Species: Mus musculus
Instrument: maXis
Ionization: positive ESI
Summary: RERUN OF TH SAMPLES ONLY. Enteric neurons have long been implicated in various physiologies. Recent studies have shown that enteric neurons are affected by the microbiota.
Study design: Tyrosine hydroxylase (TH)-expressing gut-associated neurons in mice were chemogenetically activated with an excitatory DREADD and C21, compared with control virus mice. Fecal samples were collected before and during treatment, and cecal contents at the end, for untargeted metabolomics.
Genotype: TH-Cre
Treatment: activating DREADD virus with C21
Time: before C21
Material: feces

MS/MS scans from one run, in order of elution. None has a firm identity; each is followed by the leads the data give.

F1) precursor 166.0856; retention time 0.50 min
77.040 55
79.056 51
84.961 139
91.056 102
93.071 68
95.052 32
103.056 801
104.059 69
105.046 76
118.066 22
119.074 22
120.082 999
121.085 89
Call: The ion is C9H12NO2+. Some main peaks are unassigned, so the spectrum may be mixed.

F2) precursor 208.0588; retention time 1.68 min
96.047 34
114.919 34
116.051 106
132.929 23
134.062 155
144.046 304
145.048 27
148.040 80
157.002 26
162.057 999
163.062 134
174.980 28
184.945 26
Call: The ion is C10H10NO4+.

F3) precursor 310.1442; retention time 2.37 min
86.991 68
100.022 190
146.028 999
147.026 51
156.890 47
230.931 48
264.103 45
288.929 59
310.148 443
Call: Ion formula probably C16H24NO3S+. (p = 0.51).
Fragment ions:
- 310.148 = C16H24NO3S+ (precursor)
- 264.103 = C14H18NO2S+ loss of C2H6O
- 147.026 = C9H7S+ loss of C7H17NO3
- 146.028 = C5H8NO2S+ loss of C11H16O
- 100.022 = C4H6NS+
- 86.991 = C3H3OS+
Structure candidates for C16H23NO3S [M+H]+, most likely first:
- CCC(C)(C)c1ccc(OCC2NC(C(=O)O)CS2)cc1: 16%
- Cc1ccc(C(C)(C)C)c(OCC2NC(C(=O)O)CS2)c1: 6%
- not listed: 78%

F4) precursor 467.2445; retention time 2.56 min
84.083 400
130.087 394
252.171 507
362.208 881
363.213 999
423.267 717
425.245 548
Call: Ion formula probably C22H35N4O7+. This scan alone may not settle the call. (p = 0.71).
Fragment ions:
- 362.208 = C19H28N3O4+ loss of C3H7NO3
- 130.087 = C6H12NO2+
Structure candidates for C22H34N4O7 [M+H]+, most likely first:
- CC(=O)NC(CCCCN=c1ccn(CCCCC(NC(C)=O)C(=O)O)c(C)c1O)C(=O)O: 19%
- not listed: 81%

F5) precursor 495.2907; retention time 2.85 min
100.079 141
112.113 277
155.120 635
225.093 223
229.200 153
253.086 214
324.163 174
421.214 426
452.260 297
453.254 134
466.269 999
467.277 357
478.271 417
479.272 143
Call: C28H39N4O4+; most likely C28H38N4O4 as [M+H]+. No structure assigned. Likely class: Macrolactams. (p = 0.76).
Fragment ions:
- 478.271 = C28H36N3O4+ loss of NH3
- 466.269 = C27H36N3O4+ loss of CH3N
- 421.214 = C25H29N2O4+ loss of C3H10N2
- 253.086 = C16H13O3+
- 229.200 = C11H25N4O+
- 112.113 = C7H14N+
Structure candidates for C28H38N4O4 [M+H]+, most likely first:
- O=C1CC2NCCCNCCCCN(CCCN1)C(=O)CCc1ccc(O)c(c1)Oc1ccc2cc1 (in silico): 17%
- not listed: 83%

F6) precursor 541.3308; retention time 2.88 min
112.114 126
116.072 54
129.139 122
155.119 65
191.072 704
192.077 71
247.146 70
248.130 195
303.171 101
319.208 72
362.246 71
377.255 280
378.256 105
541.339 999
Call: C30H45N4O5+; most likely C30H44N4O5 as [M+H]+. No structure assigned. (p = 0.87).
Fragment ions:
- 541.339 = C30H45N4O5+ (precursor)
- 247.146 = C19H19+
- 129.139 = C7H17N2+
- 116.072 = C5H10NO2+

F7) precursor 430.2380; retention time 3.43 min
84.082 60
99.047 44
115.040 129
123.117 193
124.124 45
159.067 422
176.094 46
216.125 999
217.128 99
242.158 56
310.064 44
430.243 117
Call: The ion is C21H36NO8+.

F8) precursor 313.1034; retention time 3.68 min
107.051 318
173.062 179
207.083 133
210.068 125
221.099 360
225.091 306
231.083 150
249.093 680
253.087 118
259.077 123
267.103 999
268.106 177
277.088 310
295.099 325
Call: C18H17O5+; most likely C18H16O5 as [M+H]+. No structure assigned.

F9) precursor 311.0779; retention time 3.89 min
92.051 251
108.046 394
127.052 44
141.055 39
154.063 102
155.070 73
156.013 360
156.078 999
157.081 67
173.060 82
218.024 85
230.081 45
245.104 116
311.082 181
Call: [M+H]+ of C12H14N4O4S, probably Sulfadimethoxine, COc1cc(NS(=O)(=O)c2ccc(N)cc2)nc(OC)n1. Likely class: Benzene and substituted derivatives. (p = 0.79).
Fragment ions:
- 311.082 = C12H15N4O4S+ (precursor)
- 245.104 = C12H13N4O2+ loss of H2O2S
- 156.078 = C11H10N+ loss of CH5N3O4S
- 155.070 = C8H11O3+ loss of C4H4N4OS
- 127.052 = C10H7+ loss of C2H8N4O4S
- 92.051 = C3H10NS+
Structure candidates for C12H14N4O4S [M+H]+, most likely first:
- Sulfadimethoxine, COc1cc(NS(=O)(=O)c2ccc(N)cc2)nc(OC)n1: 79%
- sulphamoprine, COc1cc(OC)nc(NS(=O)(=O)c2ccc(N)cc2)n1: 9%
- Sulfadoxine, COc1ncnc(NS(=O)(=O)c2ccc(N)cc2)c1OC: 5%
- not listed: 7%

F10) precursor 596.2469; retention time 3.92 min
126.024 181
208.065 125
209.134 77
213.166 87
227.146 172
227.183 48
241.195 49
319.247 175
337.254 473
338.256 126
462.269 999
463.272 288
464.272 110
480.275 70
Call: Tentatively 3-Sulfocholyltaurine, CC(CCC(=O)NCCS(=O)(=O)O)C1CCC2C3C(O)CC4CC(OS(=O)(=O)O)CCC4(C)C3CC(O)C12C or a related isomer (C26H45NO10S2, [M+H]+). Likely class: Steroids and steroid derivatives. (p = 0.53).
Fragment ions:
- 227.183 = C14H27S+
- 227.146 = C13H23OS+
- 213.166 = C13H25S+
- 208.065 = C7H14NO4S+
Structure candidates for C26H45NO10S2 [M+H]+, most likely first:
- 3-Sulfocholyltaurine, CC(CCC(=O)NCCS(=O)(=O)O)C1CCC2C3C(O)CC4CC(OS(=O)(=O)O)CCC4(C)C3CC(O)C12C: 40%
- CC(CCC(=O)NCCS(=O)(=O)O)C1CCC2C3C(OS(=O)(=O)O)CC4CC(O)CCC4(C)C3CC(O)C12C: 13%
- CC(CCC(=O)NCCS(=O)(=O)O)C1CCC2C3C(OS(=O)(=O)O)C(O)C4CC(O)CCC4(C)C3CCC12C: 6%
- not listed: 41%

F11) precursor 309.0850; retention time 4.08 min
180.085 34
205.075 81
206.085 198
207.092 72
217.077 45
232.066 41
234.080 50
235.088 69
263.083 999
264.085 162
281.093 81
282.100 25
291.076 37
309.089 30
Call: [M+H]+ of C17H12N2O4, probably Flazin, O=C(O)c1cc2c([nH]c3ccccc32)c(-c2ccc(CO)o2)n1. Likely class: Harmala alkaloids. (p = 0.81).
Fragment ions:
- 309.089 = C17H13N2O4+ (precursor)
- 281.093 = C16H13N2O3+ loss of CO
- 263.083 = C16H11N2O2+ loss of CH2O2
- 235.088 = C15H11N2O+ loss of C2H2O3
- 217.077 = C15H9N2+ loss of C2H4O4
- 207.092 = C14H11N2+ loss of C3H2O4
- 205.075 = C14H9N2+ loss of C3H4O4
Structure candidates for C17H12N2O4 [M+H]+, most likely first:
- Flazin, O=C(O)c1cc2c([nH]c3ccccc32)c(-c2ccc(CO)o2)n1: 81%
- not listed: 19%

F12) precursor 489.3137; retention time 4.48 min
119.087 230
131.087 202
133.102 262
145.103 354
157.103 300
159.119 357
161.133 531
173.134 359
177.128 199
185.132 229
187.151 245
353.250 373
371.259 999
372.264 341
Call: Ion formula probably C29H46O4P+. The call may need more than this one scan.

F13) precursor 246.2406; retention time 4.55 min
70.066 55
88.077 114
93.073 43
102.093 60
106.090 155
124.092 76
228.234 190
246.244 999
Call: The ion is C14H32NO2+.

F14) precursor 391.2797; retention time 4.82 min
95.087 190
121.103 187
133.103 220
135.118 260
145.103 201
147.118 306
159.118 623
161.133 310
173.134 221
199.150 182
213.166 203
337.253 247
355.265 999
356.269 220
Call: C24H39O4+; most likely C24H38O4 as [M+H]+. No structure assigned.

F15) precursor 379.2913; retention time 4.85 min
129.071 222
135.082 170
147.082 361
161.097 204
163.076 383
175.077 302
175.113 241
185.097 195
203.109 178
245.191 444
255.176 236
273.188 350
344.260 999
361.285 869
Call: Ion formula probably C22H39N2O3+. (p = 0.54).
Fragment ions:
- 361.285 = C22H37N2O2+ loss of H2O
- 344.260 = C22H34NO2+ loss of H2O + NH3
- 245.191 = C17H25O+ loss of C5H14N2O2
- 185.097 = C13H13O+ loss of C9H26N2O2
- 163.076 = C10H11O2+
- 161.097 = C11H13O+
- 147.082 = C10H11O+
- 135.082 = C9H11O+

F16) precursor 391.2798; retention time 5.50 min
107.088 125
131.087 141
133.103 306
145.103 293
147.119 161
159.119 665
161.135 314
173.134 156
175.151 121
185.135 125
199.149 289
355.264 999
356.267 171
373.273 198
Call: C24H39O4+; most likely C24H38O4 as [M+H]+. No structure assigned. Some main peaks are unassigned, so the spectrum may be mixed.

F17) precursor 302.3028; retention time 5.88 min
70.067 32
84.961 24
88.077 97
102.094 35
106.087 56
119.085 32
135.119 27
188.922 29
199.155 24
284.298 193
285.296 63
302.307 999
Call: Ion formula probably C18H40NO2+.

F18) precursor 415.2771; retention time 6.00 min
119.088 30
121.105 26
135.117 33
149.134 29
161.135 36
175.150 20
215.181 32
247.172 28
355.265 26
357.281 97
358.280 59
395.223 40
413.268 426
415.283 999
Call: The ion is C24H40NaO4+.

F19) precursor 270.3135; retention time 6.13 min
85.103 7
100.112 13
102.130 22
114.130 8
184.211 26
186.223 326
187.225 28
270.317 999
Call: The ion is C18H40N+.

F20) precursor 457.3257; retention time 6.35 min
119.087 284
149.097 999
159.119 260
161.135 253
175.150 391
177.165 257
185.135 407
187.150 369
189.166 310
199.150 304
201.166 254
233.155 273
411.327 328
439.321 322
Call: C29H45O4+; most likely C29H44O4 as [M+H]+. No structure assigned.

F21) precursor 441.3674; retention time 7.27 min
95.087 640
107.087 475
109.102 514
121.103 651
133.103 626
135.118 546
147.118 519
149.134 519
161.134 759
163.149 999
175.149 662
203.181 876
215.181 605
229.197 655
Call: [M+H]+ of C30H48O2, probably Soyaspongenol C, CC1(C)C=CC2(C)CCC3(C)C(=CCC4C5(C)CCC(O)C(C)(CO)C5CCC43C)C2C1.

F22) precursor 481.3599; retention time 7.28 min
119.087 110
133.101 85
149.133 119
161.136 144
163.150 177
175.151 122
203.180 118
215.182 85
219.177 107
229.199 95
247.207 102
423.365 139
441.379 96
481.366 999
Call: Ion formula probably C30H50NaO3+. This scan alone may not settle the call.

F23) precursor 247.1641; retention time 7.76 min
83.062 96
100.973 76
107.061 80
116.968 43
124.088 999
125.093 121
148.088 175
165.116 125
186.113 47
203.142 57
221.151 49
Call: Ion formula probably C12H19N6+. (p = 0.74).
Fragment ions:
- 221.151 = C10H17N6+ loss of C2H2
- 148.088 = C8H10N3+ loss of C4H9N3
- 124.088 = C6H10N3+ loss of C6H9N3
- 107.061 = C6H7N2+ loss of C6H12N4
- 83.062 = C4H7N2+ loss of C8H12N4

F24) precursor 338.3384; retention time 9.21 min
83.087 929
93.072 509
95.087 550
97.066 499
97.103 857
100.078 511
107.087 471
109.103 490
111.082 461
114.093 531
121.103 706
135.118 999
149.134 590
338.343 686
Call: Ion formula probably C22H44NO+.

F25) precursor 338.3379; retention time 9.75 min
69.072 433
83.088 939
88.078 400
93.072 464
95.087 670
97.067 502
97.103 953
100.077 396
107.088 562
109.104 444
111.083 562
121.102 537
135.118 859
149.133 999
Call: Ion formula probably C22H44NO+. This scan alone may not settle the call. Some main peaks are unassigned, so the spectrum may be mixed.

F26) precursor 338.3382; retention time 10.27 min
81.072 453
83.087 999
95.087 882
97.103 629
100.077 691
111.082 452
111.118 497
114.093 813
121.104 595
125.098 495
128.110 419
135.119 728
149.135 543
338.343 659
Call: The ion is C22H44NO+. Some main peaks are unassigned, so the spectrum may be mixed.

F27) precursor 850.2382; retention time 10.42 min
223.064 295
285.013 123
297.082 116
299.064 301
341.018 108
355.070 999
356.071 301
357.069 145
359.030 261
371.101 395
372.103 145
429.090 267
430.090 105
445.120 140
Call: Likely siloxane background ion. (p = 0.95)

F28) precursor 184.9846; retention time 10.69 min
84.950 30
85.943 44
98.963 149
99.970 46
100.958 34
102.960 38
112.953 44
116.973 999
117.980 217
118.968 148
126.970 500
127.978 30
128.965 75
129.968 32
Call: Likely inorganic or metal-containing ion. (p = 0.80)

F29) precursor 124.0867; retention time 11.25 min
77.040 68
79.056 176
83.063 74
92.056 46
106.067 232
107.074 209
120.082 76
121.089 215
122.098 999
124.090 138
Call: Ion formula probably C6H10N3+. The call may need more than this one scan. Some main peaks are unassigned, so the spectrum may be mixed.
